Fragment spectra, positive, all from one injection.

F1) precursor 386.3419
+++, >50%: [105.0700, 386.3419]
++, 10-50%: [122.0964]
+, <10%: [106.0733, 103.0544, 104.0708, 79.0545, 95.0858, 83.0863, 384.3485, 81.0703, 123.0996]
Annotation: A weak lead: FA 18:1 amide of phenethylamine, C26H43NO, [M+H]+. Confidence 0.52. tR 16.4 min.
Peak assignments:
- 386.3419 = precursor
- 122.0964 = C8H12N+
- 105.0700 = C8H9+

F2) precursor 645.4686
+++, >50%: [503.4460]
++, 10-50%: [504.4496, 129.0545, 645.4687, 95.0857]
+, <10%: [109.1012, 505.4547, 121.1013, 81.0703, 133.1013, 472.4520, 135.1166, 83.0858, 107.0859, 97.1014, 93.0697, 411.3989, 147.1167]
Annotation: Tentative composition C37H66NaO7+. Confidence 0.52. tR 17.3 min.
Peak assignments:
- 645.4687 = precursor
- 135.1166 = C10H15+
- 133.1013 = C10H13+
- 129.0545 = C6H9O3+
- 121.1013 = C9H13+
- 109.1012 = C8H13+
- 107.0859 = C8H11+
- 97.1014 = C7H13+
- 95.0857 = C7H11+
- 93.0697 = C7H9+
- 83.0858 = C6H11+
- 81.0703 = C6H9+

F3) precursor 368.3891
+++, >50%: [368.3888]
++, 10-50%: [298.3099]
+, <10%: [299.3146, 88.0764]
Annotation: C24H50NO+; most likely C24H49NO as [M+H]+. No structure assigned. Likely class: Fatty Acyls. Confidence 0.99. tR 17.8 min.
Chance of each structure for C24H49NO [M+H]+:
- amylamine-C19:0, CCCCCCCCCCCCCCCCCCC(=O)NCCCCC: 0.13
- CCCCCCCCCCCCCCCCCCC(=O)NCCC(C)C (in silico): 0.04
- CCCCCCCCCCCCCCCCCCC(=O)NCC(C)CC (in silico): 0.03
- other: 0.80
Peak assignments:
- 368.3888 = precursor
- 298.3099 = C19H40NO+ (loss of C5H10)
- 88.0764 = C4H10NO+

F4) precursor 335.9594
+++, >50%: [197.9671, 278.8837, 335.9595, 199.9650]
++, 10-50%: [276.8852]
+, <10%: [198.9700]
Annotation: Reads as inorganic or metal-containing ion. Confidence 0.80. tR 16.8 min.

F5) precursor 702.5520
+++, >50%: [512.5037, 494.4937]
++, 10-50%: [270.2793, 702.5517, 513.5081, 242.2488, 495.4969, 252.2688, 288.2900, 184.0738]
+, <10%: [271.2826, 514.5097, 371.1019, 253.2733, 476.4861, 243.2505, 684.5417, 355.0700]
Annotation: Tentative composition C39H76NO9+. Confidence 0.56. tR 17.6 min.
Peak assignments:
- 702.5517 = precursor
- 684.5417 = C39H74NO8+ (loss of H2O)
- 512.5037 = C32H66NO3+
- 494.4937 = C32H64NO2+
- 476.4861 = C32H62NO+
- 288.2900 = C17H38NO2+
- 270.2793 = C17H36NO+
- 252.2688 = C17H34N+
- 242.2488 = C15H32NO+

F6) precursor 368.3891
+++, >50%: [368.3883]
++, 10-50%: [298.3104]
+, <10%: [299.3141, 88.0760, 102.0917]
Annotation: C24H50NO+; most likely C24H49NO as [M+H]+. No structure assigned. Likely class: Fatty Acyls. Confidence 0.99. tR 17.9 min.
Chance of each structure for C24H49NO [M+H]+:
- amylamine-C19:0, CCCCCCCCCCCCCCCCCCC(=O)NCCCCC: 0.13
- CCCCCCCCCCCCCCCCCCC(=O)NCCC(C)C (in silico): 0.04
- CCCCCCCCCCCCCCCCCCC(=O)NCC(C)CC (in silico): 0.03
- other: 0.80
Peak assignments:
- 368.3883 = precursor
- 298.3104 = C19H40NO+ (loss of C5H10)
- 102.0917 = C5H12NO+
- 88.0760 = C4H10NO+

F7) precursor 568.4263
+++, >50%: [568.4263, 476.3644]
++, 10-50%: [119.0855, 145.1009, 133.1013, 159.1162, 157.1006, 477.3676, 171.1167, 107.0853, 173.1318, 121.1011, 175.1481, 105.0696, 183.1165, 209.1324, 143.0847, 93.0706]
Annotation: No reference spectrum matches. No confident formula. Small ions: 93.0706 C7H9+. tR 16.7 min.

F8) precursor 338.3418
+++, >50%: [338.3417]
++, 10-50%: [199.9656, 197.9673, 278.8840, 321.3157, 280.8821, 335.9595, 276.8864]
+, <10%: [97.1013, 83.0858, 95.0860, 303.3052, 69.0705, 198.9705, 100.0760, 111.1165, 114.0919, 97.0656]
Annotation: Composition C22H44NO+; not identified further. tR 17.2 min.

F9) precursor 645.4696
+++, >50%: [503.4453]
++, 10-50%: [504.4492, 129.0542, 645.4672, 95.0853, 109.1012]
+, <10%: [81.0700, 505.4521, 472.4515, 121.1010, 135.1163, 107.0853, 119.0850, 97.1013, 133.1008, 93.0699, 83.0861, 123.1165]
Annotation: Tentative composition C37H66NaO7+. Confidence 0.52. tR 17.3 min.
Peak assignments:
- 645.4672 = precursor
- 135.1163 = C10H15+
- 133.1008 = C10H13+
- 129.0542 = C6H9O3+
- 121.1010 = C9H13+
- 119.0850 = C9H11+
- 109.1012 = C8H13+
- 107.0853 = C8H11+
- 97.1013 = C7H13+
- 95.0853 = C7H11+
- 93.0699 = C7H9+
- 81.0700 = C6H9+

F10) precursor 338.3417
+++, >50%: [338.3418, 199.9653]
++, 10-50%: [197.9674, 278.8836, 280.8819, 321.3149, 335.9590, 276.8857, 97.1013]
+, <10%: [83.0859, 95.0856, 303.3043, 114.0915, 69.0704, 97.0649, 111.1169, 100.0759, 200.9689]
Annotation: Composition C22H44NO+; not identified further. Some main peaks are unassigned, so the spectrum may be mixed. tR 17.2 min.

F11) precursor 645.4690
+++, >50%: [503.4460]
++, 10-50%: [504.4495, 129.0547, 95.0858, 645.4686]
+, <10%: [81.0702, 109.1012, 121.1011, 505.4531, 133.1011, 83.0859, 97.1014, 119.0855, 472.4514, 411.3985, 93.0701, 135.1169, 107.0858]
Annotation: Tentative composition C37H66NaO7+. Confidence 0.52. tR 17.6 min.
Peak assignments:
- 645.4686 = precursor
- 135.1169 = C10H15+
- 133.1011 = C10H13+
- 129.0547 = C6H9O3+
- 121.1011 = C9H13+
- 119.0855 = C9H11+
- 109.1012 = C8H13+
- 107.0858 = C8H11+
- 97.1014 = C7H13+
- 95.0858 = C7H11+
- 93.0701 = C7H9+
- 83.0859 = C6H11+
- 81.0702 = C6H9+

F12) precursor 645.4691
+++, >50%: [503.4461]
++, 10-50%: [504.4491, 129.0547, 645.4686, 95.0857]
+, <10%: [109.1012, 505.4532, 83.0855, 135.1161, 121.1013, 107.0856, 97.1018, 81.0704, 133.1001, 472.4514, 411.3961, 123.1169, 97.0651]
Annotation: Tentative composition C37H66NaO7+. Confidence 0.52. tR 17.3 min.
Peak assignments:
- 645.4686 = precursor
- 129.0547 = C6H9O3+
- 121.1013 = C9H13+
- 109.1012 = C8H13+
- 107.0856 = C8H11+
- 97.1018 = C7H13+
- 95.0857 = C7H11+
- 83.0855 = C6H11+
- 81.0704 = C6H9+

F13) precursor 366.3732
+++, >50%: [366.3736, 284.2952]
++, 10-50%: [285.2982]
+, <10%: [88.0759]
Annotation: Likely N-cyclohexyloctadecanamide, CCCCCCCCCCCCCCCCCC(=O)NC1CCCCC1 or a close isomer (C24H47NO, [M+H]+). Likely class: Fatty Acyls. Confidence 0.78. tR 17.6 min.
Chance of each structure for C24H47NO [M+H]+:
- N-cyclohexyloctadecanamide, CCCCCCCCCCCCCCCCCC(=O)NC1CCCCC1: 0.78
- other: 0.22
Peak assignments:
- 366.3736 = precursor
- 284.2952 = C18H38NO+ (loss of C6H10)
- 88.0759 = C4H10NO+

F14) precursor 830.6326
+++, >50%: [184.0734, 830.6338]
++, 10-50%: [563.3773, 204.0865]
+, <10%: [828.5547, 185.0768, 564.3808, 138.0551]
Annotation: Tentative composition C44H90NNaO9P+. This ion alone may not settle the call. Confidence 0.52. tR 17.2 min.
Peak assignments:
- 830.6338 = precursor
- 138.0551 = C7H8NO2+

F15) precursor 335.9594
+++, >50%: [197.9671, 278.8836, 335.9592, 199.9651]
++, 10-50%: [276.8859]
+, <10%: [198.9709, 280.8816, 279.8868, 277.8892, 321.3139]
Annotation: Reads as inorganic or metal-containing ion. Confidence 0.80. tR 18.0 min.

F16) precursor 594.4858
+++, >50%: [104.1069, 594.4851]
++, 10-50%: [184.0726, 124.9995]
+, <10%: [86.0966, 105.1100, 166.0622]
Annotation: Composition C32H69NO6P+; not identified further. Likely class: Glycerophospholipids. This scan alone may not settle the call. Confidence 0.98. tR 16.9 min.
Peak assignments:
- 594.4851 = precursor
- 184.0726 = C5H15NO4P+
- 166.0622 = C5H13NO3P+
- 124.9995 = C2H6O4P+
- 104.1069 = C5H14NO+
- 86.0966 = C5H12N+

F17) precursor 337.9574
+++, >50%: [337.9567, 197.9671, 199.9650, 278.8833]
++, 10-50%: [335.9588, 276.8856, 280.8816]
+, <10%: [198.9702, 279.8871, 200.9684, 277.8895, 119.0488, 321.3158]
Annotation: Reads as inorganic or metal-containing ion. Confidence 0.80. tR 17.8 min.

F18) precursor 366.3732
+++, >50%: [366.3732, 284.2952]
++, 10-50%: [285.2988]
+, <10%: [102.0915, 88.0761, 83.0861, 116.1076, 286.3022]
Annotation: Likely N-cyclohexyloctadecanamide, CCCCCCCCCCCCCCCCCC(=O)NC1CCCCC1 or a close isomer (C24H47NO, [M+H]+). Likely class: Fatty Acyls. Confidence 0.78. tR 17.7 min.
Chance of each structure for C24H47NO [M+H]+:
- N-cyclohexyloctadecanamide, CCCCCCCCCCCCCCCCCC(=O)NC1CCCCC1: 0.78
- other: 0.22
Peak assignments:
- 366.3732 = precursor
- 284.2952 = C18H38NO+ (loss of C6H10)
- 102.0915 = C5H12NO+
- 88.0761 = C4H10NO+

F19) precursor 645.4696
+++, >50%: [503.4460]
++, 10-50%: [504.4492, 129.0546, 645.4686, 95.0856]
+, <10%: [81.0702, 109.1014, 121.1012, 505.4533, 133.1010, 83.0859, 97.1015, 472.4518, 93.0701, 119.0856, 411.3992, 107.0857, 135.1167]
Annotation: Tentative composition C37H66NaO7+. Confidence 0.52. tR 17.6 min.
Peak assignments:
- 645.4686 = precursor
- 133.1010 = C10H13+
- 129.0546 = C6H9O3+
- 121.1012 = C9H13+
- 119.0856 = C9H11+
- 109.1014 = C8H13+
- 107.0857 = C8H11+
- 97.1015 = C7H13+
- 95.0856 = C7H11+
- 93.0701 = C7H9+
- 83.0859 = C6H11+
- 81.0702 = C6H9+

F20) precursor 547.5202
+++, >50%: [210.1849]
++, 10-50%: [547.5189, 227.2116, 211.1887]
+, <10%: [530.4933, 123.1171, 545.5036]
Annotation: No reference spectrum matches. Formula candidates: C35H67N2O2+ (score 0.89, explains 85%). If C35H67N2O2+: main product ions: 530.4933 C35H64NO2+, 227.2116 C13H27N2O+, 210.1849 C13H24NO+. tR 17.4 min.

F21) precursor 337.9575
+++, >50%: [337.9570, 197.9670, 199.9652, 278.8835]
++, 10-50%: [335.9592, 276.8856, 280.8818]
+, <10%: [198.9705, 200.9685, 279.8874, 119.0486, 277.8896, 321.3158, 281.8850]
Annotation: Reads as inorganic or metal-containing ion. Confidence 0.80. tR 17.8 min.

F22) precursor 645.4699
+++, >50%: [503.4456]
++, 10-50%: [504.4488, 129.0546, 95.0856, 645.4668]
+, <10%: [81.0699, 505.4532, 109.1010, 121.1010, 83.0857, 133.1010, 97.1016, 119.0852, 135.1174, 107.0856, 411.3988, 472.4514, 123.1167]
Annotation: Tentative composition C37H66NaO7+. Confidence 0.52. tR 17.2 min.
Peak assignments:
- 645.4668 = precursor
- 135.1174 = C10H15+
- 133.1010 = C10H13+
- 129.0546 = C6H9O3+
- 121.1010 = C9H13+
- 119.0852 = C9H11+
- 109.1010 = C8H13+
- 107.0856 = C8H11+
- 97.1016 = C7H13+
- 95.0856 = C7H11+
- 83.0857 = C6H11+
- 81.0699 = C6H9+

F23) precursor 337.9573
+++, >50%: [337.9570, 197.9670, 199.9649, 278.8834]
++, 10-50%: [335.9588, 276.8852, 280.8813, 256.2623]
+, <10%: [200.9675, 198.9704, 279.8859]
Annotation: Reads as inorganic or metal-containing ion. Confidence 0.80. tR 16.6 min.

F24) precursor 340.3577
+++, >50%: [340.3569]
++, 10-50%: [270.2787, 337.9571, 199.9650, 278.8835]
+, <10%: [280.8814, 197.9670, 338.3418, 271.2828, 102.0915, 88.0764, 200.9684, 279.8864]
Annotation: C22H46NO+; most likely C22H45NO as [M+H]+. No structure assigned. tR 16.8 min.

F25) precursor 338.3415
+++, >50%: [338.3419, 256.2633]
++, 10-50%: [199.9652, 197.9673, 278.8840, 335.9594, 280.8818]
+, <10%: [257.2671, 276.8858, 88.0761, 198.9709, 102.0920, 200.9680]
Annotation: [M+H]+ of C22H43NO; a weak lead is N-cyclohexylhexadecanamide, CCCCCCCCCCCCCCCC(=O)NC1CCCCC1 or something close to it. tR 16.5 min.

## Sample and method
Species: Verongula (sponge)
Preparation in this study: Freeze-dried sponge tissue extracted in dichloromethane-methanol 1:1, resuspended in methanol; C18 reversed-phase UPLC, Bruker ImpactII Qq-TOF, positive ESI, data-dependent MS/MS.
This injection: extract: dichloromethane-methanol (1:1); material: frozen sponge tissue; method: C18 reversed phase, positive ESI, Bruker ImpactII Qq-TOF
Title: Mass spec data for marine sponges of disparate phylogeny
Keywords: Marine sponge, Natural products
Repository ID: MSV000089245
